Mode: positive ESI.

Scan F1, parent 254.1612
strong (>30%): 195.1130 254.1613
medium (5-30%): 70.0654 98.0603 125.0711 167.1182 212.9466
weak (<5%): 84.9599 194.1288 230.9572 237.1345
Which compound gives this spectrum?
Tentatively Verpacamide A, NC(N)=NCCCC1NC(=O)C2CCCN2C1=O or a related isomer (C11H19N5O2, [M+H]+). Likely class: Carboxylic acids and derivatives. Eluted at 266 s.
Possible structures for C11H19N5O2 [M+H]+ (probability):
- Verpacamide A, NC(N)=NCCCC1NC(=O)C2CCCN2C1=O (0.65)
- other (0.35)
Peak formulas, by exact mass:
- m/z 254.1613 C11H20N5O2+ precursor
- m/z 237.1345 C11H17N4O2+ (loss of NH3)
- m/z 195.1130 C10H15N2O2+ (loss of CH5N3)
- m/z 194.1288 C10H16N3O+ (loss of CH4N2O)
- m/z 167.1182 C9H15N2O+ (loss of C2H5N3O)
- m/z 125.0711 C6H9N2O+ (loss of C5H11N3O)
- m/z 98.0603 C5H8NO+ (loss of C6H12N4O)
- m/z 70.0654 C4H8N+ (loss of C7H12N4O2)

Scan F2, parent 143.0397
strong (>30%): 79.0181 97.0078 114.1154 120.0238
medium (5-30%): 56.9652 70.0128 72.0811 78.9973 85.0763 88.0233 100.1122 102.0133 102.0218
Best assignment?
Not annotated. Eluted at 290 s.

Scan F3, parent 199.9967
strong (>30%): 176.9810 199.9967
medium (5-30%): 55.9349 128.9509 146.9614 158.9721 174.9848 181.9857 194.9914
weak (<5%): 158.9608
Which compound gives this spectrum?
Reads as inorganic or metal-containing ion. Eluted at 251 s.

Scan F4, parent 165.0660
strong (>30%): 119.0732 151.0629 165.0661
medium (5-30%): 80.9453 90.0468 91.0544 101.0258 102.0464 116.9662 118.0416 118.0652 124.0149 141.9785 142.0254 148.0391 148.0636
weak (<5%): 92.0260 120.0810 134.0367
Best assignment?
The ion is C8H9N2O2+. Possibly formed in the source. Eluted at 277 s.

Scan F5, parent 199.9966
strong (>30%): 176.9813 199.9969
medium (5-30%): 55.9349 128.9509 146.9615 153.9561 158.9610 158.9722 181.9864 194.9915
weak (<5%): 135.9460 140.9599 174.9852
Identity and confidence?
Reads as inorganic or metal-containing ion. Eluted at 275 s.

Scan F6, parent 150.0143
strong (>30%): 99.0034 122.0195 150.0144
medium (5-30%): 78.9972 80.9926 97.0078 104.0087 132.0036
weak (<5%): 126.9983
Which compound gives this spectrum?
Mass differences fit H2O to 132.0036, CO to 122.0195. Eluted at 235 s.

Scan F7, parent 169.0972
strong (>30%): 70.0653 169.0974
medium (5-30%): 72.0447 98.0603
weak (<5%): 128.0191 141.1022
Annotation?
[M+H]+ of C8H12N2O2, probably Cyclo(-Ala-Pro), CC1N=C(O)C2CCCN2C1=O. Likely class: Carboxylic acids and derivatives. Eluted at 295 s.
Possible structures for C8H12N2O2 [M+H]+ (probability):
- Cyclo(-Ala-Pro), CC1N=C(O)C2CCCN2C1=O (0.70)
- other (0.30)
Peak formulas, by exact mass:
- m/z 169.0974 C8H13N2O2+ precursor
- m/z 141.1022 C7H13N2O+ (loss of CO)
- m/z 98.0603 C5H8NO+ (loss of C3H5NO)
- m/z 72.0447 C3H6NO+ (loss of C5H7NO)
- m/z 70.0653 C4H8N+ pyrrolinium (proline/pyrrolidine immonium)

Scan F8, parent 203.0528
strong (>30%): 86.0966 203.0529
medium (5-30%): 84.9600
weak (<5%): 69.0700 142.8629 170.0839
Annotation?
No annotation. Eluted at 247 s.

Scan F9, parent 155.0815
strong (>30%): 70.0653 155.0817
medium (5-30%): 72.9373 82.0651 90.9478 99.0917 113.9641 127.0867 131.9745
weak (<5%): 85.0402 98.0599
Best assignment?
[M+H]+ of C7H10N2O2; probably Cyclo-prolylglycine, O=C1NCC(=O)N2CCCC12 or a near isomer. Eluted at 255 s.

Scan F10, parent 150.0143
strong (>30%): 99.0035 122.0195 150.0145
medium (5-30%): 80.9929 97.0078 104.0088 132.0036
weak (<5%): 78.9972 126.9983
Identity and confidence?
Mass differences fit H2O to 132.0036, CO to 122.0195. Eluted at 268 s.

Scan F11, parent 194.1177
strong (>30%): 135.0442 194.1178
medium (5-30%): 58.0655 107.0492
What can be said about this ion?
Likely formula C11H16NO2 ([M]+, ion C11H16NO2+). Eluted at 306 s.
Possible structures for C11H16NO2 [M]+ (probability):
- (4-carboxyphenyl)methyl-trimethylazanium, C[N+](C)(C)Cc1ccc(C(=O)O)cc1 (0.57)
- (3-carboxyphenyl)methyl-trimethylazanium, C[N+](C)(C)Cc1cccc(C(=O)O)c1 (0.06)
- other (0.37)
Peak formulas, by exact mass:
- m/z 194.1178 C11H16NO2+ precursor
- m/z 135.0442 C8H7O2+ (loss of C3H9N)
- m/z 107.0492 C7H7O+ (loss of C4H9NO)
- m/z 58.0655 C3H8N+ (loss of C8H8O2)

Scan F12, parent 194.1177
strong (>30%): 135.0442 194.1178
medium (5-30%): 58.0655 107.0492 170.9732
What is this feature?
Likely formula C11H16NO2 ([M]+, ion C11H16NO2+). Eluted at 331 s.
Possible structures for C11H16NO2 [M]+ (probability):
- (4-carboxyphenyl)methyl-trimethylazanium, C[N+](C)(C)Cc1ccc(C(=O)O)cc1 (0.57)
- (3-carboxyphenyl)methyl-trimethylazanium, C[N+](C)(C)Cc1cccc(C(=O)O)c1 (0.06)
- other (0.37)
Peak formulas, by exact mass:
- m/z 194.1178 C11H16NO2+ precursor
- m/z 135.0442 C8H7O2+ (loss of C3H9N)
- m/z 107.0492 C7H7O+ (loss of C4H9NO)
- m/z 58.0655 C3H8N+ (loss of C8H8O2)

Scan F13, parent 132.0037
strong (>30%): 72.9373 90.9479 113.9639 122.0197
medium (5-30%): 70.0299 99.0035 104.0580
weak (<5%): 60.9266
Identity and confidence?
Reads as inorganic or metal-containing ion. Eluted at 291 s.

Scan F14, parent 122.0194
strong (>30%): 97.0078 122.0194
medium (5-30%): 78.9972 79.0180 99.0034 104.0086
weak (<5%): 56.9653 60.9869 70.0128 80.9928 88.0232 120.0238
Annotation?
Mass differences fit H2O to 104.0086. Eluted at 287 s.

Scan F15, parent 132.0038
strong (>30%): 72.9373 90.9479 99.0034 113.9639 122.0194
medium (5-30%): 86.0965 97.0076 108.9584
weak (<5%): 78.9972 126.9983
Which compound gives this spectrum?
Reads as inorganic or metal-containing ion. This scan alone may not settle the call. Eluted at 258 s.

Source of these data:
This injection: run type: medium control
Project: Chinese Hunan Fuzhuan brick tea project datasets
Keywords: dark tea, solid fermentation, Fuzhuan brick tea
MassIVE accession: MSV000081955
